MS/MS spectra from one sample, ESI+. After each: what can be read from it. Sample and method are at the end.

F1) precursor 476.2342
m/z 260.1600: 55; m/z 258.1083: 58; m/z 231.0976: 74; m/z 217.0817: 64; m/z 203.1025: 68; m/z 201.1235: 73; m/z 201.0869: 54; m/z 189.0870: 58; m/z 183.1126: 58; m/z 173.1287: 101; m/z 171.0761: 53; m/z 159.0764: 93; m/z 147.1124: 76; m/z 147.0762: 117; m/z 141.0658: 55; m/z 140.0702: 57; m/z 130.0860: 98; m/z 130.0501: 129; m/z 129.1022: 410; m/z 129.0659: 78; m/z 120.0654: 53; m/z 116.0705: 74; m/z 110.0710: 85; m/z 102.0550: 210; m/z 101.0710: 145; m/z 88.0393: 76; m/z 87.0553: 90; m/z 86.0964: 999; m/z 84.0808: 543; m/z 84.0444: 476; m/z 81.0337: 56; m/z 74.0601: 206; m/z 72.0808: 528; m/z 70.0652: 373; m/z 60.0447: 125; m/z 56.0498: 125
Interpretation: Ion C19H34N5O9+, likely [M+H]+ of C19H33N5O9; structure open. Confidence 0.89. RT 53 s.
Assigned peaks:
56.0498 C3H6N+
60.0447 C2H6NO+
70.0652 C4H8N+
72.0808 C4H10N+
74.0601 C3H8NO+
81.0337 C5H5O+
84.0444 C4H6NO+
84.0808 C5H10N+
86.0964 C5H12N+
87.0553 C3H7N2O+
88.0393 C3H6NO2+
101.0710 C4H9N2O+
102.0550 C4H8NO2+
110.0710 C5H8N3+
116.0705 C5H10NO2+
120.0654 C4H10NO3+
129.0659 C5H9N2O2+
129.1022 C6H13N2O+
130.0501 C5H8NO3+
130.0860 C6H12NO2+
140.0702 C7H10NO2+
141.0658 C6H9N2O2+
147.0762 C5H11N2O3+
147.1124 C6H15N2O2+
159.0764 C6H11N2O3+
171.0761 C7H11N2O3+
173.1287 C8H17N2O2+
183.1126 C9H15N2O2+
189.0870 C7H13N2O4+
201.0869 C8H13N2O4+
201.1235 C9H17N2O3+
203.1025 C8H15N2O4+
217.0817 C8H13N2O5+
231.0976 C9H15N2O5+
258.1083 C10H16N3O5+
260.1600 C11H22N3O4+

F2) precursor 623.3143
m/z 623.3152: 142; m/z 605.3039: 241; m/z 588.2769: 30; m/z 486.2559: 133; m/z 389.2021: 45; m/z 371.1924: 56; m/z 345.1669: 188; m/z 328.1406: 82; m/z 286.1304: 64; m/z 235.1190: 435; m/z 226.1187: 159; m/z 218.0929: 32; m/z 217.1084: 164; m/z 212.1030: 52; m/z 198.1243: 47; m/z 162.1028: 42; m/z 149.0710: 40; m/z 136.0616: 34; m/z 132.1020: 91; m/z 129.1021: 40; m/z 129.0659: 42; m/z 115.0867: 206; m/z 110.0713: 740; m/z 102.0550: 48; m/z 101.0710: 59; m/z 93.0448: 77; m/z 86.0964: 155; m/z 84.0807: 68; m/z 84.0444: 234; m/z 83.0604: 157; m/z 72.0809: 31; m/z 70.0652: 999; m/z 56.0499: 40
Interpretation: Ion formula probably C27H43N8O9+. Confidence 0.60. RT 122 s.
Assigned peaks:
70.0652 C4H8N+
83.0604 C4H7N2+
84.0444 C4H6NO+
84.0807 C5H10N+
86.0964 C5H12N+
93.0448 C5H5N2+
101.0710 C4H9N2O+
102.0550 C4H8NO2+
110.0713 C5H8N3+
115.0867 C5H11N2O+
129.0659 C5H9N2O2+
132.1020 C6H14NO2+
149.0710 C8H9N2O+
162.1028 C9H12N3+
198.1243 C9H16N3O2+
212.1030 C9H14N3O3+
217.1084 C11H13N4O+
226.1187 C10H16N3O3+
235.1190 C11H15N4O2+
286.1304 C14H16N5O2+
328.1406 C16H18N5O3+
371.1924 C16H27N4O6+
486.2559 C21H36N5O8+
605.3039 C27H41N8O8+
623.3152 C27H43N8O9+ (precursor)
Candidates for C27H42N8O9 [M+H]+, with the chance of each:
CCC(C)C(NC(=O)C(CCC(N)=O)NC(=O)C1CCCN1C(=O)C(N)Cc1cnc[nH]1)C(=O)NC(CCC(=O)O)C(=O)O (in silico), p=0.12
something else, p=0.88

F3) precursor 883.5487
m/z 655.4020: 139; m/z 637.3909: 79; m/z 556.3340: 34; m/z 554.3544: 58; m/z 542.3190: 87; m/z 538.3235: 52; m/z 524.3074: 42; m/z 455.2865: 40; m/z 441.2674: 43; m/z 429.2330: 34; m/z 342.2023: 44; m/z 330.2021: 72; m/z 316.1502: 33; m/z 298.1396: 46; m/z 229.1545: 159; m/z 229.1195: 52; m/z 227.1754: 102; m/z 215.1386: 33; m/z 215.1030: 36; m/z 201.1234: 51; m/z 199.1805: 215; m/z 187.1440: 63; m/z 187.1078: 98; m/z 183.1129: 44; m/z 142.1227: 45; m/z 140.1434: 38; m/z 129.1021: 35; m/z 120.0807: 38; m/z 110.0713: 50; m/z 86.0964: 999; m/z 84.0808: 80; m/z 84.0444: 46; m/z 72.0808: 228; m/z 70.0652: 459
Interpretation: Ion formula probably C40H76N8NaO12+. This ion alone may not settle the call. Confidence 0.57. RT 150 s.
Assigned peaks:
70.0652 C4H8N+
72.0808 C4H10N+
84.0444 C4H6NO+
84.0808 C5H10N+
86.0964 C5H12N+
110.0713 C5H8N3+
142.1227 C8H16NO+
183.1129 C9H15N2O2+
187.1078 C8H15N2O3+
187.1440 C9H19N2O2+
199.1805 C11H23N2O+
201.1234 C9H17N2O3+
227.1754 C12H23N2O2+
229.1545 C11H21N2O3+

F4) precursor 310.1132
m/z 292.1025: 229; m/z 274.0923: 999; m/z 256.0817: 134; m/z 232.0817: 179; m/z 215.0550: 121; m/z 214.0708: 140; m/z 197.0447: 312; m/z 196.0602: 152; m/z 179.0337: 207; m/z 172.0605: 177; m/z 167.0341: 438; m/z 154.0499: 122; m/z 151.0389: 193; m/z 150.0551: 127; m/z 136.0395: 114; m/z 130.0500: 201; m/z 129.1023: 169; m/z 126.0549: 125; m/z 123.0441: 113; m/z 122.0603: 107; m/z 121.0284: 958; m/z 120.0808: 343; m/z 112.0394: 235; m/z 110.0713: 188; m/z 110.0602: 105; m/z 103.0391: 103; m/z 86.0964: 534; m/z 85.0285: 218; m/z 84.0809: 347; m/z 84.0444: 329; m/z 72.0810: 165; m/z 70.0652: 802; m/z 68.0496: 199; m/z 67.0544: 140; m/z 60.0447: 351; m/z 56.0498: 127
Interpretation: [M+H]+ of C11H19NO9; probably N-acetylneuraminate, CC(=O)NC1C(O)CC(O)(C(=O)O)OC1C(O)C(O)CO or a near isomer. Likely class: Organooxygen compounds. Confidence 0.76. RT 165 s.
Assigned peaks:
56.0498 C3H6N+
60.0447 C2H6NO+
67.0544 C5H7+
68.0496 C4H6N+
70.0652 C4H8N+
72.0810 C4H10N+
84.0444 C4H6NO+
84.0809 C5H10N+
85.0285 C4H5O2+
86.0964 C5H12N+
103.0391 C4H7O3+
110.0602 C6H8NO+
112.0394 C5H6NO2+
120.0808 C8H10N+
121.0284 C7H5O2+
122.0603 C7H8NO+
123.0441 C7H7O2+
126.0549 C6H8NO2+
130.0500 C5H8NO3+
136.0395 C7H6NO2+
150.0551 C8H8NO2+
151.0389 C8H7O3+
154.0499 C7H8NO3+
167.0341 C8H7O4+
172.0605 C7H10NO4+
179.0337 C9H7O4+
196.0602 C9H10NO4+
197.0447 C9H9O5+
214.0708 C9H12NO5+
215.0550 C9H11O6+
232.0817 C9H14NO6+
256.0817 C11H14NO6+
274.0923 C11H16NO7+
292.1025 C11H18NO8+
Candidates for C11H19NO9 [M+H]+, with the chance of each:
N-acetylneuraminate, CC(=O)NC1C(O)CC(O)(C(=O)O)OC1C(O)C(O)CO, p=0.48
Aceneuramic acid, CC(=O)NC(C(O)CC(=O)C(=O)O)C(O)C(O)C(O)CO, p=0.06
something else, p=0.46

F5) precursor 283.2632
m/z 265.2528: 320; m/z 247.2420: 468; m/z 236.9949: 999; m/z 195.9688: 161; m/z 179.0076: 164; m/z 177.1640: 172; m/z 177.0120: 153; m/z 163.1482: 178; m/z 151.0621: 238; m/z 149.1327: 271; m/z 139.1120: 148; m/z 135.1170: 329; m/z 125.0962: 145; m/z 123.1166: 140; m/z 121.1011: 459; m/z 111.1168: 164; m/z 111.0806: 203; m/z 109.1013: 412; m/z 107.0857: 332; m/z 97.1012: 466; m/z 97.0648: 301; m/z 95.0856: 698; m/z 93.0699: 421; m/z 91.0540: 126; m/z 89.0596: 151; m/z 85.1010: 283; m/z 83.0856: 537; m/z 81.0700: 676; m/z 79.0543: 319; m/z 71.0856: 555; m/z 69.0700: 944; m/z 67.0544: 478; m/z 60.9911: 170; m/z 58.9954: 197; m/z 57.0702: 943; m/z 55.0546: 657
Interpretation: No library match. No formula scored well. Precursor loses H2O to 265.2528, 2 H2O to 247.2420. Fragments with one fitting formula: 139.1120 C9H15O+, 125.0962 C8H13O+, 123.1166 C9H15+, 111.1168 C8H15+, 111.0806 C7H11O+, 109.1013 C8H13+, 97.1012 C7H13+, 97.0648 C6H9O+, 95.0856 C7H11+, 89.0596 C4H9O2+, 85.1010 C6H13+, 83.0856 C6H11+, 81.0700 C6H9+, 79.0543 C6H7+, 71.0856 C5H11+, 69.0700 C5H9+, 67.0544 C5H7+, 57.0702 C4H9+, 55.0546 C4H7+. RT 184 s.

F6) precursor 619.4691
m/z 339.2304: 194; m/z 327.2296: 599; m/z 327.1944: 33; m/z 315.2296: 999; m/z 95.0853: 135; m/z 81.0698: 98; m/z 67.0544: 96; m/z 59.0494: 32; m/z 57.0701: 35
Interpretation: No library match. Formula candidates: C39H64NaO4+ 0.13. Fragments with one fitting formula: 95.0853 C7H11+, 81.0698 C6H9+, 67.0544 C5H7+. RT 264 s.

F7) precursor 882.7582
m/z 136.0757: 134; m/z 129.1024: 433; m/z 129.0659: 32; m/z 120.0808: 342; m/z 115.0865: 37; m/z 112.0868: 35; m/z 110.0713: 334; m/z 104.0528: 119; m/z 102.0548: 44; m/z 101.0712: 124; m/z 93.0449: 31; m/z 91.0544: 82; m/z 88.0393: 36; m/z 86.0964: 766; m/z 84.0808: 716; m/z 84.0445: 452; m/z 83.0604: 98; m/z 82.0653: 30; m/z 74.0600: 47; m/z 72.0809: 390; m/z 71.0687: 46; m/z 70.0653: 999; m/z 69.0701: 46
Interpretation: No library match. No formula scored well. Fragments with one fitting formula: 136.0757 C8H10NO+, 129.1024 C6H13N2O+, 120.0808 C8H10N+, 110.0713 C5H8N3+, 101.0712 C4H9N2O+, 91.0544 C7H7+, 86.0964 C5H12N+, 84.0808 C5H10N+, 84.0445 C4H6NO+, 83.0604 C4H7N2+, 72.0809 C4H10N+, 70.0653 C4H8N+. RT 356 s.

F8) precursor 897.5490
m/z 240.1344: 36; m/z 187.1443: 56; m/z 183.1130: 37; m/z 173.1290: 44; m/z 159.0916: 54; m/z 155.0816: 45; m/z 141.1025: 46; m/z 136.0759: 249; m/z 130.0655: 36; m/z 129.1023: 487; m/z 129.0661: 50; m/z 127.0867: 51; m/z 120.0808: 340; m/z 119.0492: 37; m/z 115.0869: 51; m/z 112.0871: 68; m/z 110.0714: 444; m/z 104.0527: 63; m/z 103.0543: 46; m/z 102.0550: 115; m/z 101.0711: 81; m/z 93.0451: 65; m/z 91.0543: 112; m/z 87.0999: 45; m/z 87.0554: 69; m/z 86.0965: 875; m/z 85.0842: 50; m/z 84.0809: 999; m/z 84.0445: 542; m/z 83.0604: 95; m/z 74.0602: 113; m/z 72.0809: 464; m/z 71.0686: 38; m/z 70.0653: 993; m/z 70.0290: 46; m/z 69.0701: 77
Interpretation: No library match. No formula scored well. Fragments with one fitting formula: 159.0916 C10H11N2+, 136.0759 C8H10NO+, 129.1023 C6H13N2O+, 127.0867 C6H11N2O+, 120.0808 C8H10N+, 115.0869 C5H11N2O+, 112.0871 C5H10N3+, 110.0714 C5H8N3+, 102.0550 C4H8NO2+, 101.0711 C4H9N2O+, 93.0451 C5H5N2+, 91.0543 C7H7+, 87.0554 C3H7N2O+, 86.0965 C5H12N+, 84.0809 C5H10N+, 84.0445 C4H6NO+, 83.0604 C4H7N2+, 74.0602 C3H8NO+, 72.0809 C4H10N+, 70.0653 C4H8N+, 69.0701 C5H9+. RT 360 s.

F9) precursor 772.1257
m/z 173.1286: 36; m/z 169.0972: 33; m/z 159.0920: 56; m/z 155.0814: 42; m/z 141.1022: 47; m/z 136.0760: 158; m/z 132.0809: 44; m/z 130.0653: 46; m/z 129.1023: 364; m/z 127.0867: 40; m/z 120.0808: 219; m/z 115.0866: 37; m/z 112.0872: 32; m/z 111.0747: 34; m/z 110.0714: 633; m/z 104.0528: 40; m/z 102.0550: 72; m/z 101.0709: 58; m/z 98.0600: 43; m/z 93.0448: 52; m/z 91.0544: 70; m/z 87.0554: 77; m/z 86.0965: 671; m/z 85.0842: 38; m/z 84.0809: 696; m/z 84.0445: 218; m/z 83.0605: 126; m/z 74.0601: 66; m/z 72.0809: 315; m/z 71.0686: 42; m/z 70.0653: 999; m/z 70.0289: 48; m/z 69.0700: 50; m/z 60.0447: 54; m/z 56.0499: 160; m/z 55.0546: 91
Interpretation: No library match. No formula scored well. Fragments with one fitting formula: 159.0920 C10H11N2+, 136.0760 C8H10NO+, 129.1023 C6H13N2O+, 120.0808 C8H10N+, 110.0714 C5H8N3+, 102.0550 C4H8NO2+, 101.0709 C4H9N2O+, 93.0448 C5H5N2+, 91.0544 C7H7+, 87.0554 C3H7N2O+, 86.0965 C5H12N+, 84.0809 C5H10N+, 84.0445 C4H6NO+, 83.0605 C4H7N2+, 74.0601 C3H8NO+, 72.0809 C4H10N+, 70.0653 C4H8N+, 69.0700 C5H9+, 60.0447 C2H6NO+, 56.0499 C3H6N+, 55.0546 C4H7+. RT 366 s.

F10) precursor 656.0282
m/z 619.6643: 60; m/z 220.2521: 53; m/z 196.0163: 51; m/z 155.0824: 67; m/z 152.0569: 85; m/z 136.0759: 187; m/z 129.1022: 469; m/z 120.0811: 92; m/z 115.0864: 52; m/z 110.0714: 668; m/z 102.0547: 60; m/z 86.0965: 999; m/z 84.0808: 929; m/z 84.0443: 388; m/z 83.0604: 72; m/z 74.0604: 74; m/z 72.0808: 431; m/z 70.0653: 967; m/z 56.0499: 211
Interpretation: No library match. No formula scored well. Fragments with one fitting formula: 136.0759 C8H10NO+, 129.1022 C6H13N2O+, 120.0811 C8H10N+, 115.0864 C5H11N2O+, 110.0714 C5H8N3+, 102.0547 C4H8NO2+, 86.0965 C5H12N+, 84.0808 C5H10N+, 84.0443 C4H6NO+, 83.0604 C4H7N2+, 74.0604 C3H8NO+, 72.0808 C4H10N+, 70.0653 C4H8N+, 56.0499 C3H6N+. RT 371 s.

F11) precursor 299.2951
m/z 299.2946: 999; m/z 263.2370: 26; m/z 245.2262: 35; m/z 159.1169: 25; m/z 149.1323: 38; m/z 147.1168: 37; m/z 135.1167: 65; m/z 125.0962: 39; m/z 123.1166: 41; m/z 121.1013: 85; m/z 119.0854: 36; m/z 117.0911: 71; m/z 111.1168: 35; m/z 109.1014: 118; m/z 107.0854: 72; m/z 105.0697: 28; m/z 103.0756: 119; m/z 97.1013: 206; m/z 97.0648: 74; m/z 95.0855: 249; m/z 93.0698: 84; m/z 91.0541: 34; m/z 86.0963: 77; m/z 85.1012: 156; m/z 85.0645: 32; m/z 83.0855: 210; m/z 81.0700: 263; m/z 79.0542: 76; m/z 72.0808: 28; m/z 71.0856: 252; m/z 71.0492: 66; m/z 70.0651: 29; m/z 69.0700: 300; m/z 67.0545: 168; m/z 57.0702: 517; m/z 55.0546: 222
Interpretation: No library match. No formula scored well. Fragments with one fitting formula: 117.0911 C6H13O2+, 111.1168 C8H15+, 103.0756 C5H11O2+, 97.1013 C7H13+, 97.0648 C6H9O+, 95.0855 C7H11+, 93.0698 C7H9+, 91.0541 C7H7+, 86.0963 C5H12N+, 85.1012 C6H13+, 85.0645 C5H9O+, 83.0855 C6H11+, 81.0700 C6H9+, 79.0542 C6H7+, 72.0808 C4H10N+, 71.0856 C5H11+, 71.0492 C4H7O+, 70.0651 C4H8N+, 69.0700 C5H9+, 67.0545 C5H7+, 57.0702 C4H9+, 55.0546 C4H7+. RT 432 s.

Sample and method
Organism or sample type: Mus musculus
MS platform: Q Exactive
Study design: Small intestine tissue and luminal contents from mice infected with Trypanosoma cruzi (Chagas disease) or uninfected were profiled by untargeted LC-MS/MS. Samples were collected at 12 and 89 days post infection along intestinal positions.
Sample metadata: method: C8 reverse phase, positive mode, Q Exactive ddMS2; health: Chagas disease; material: small intestine tissue; treatment: Trypanosoma cruzi infection; time: 89 days post infection; distance from anus: 50 cm; setting: duodenum
Title: Mice GIMap Small-Intestine Positive
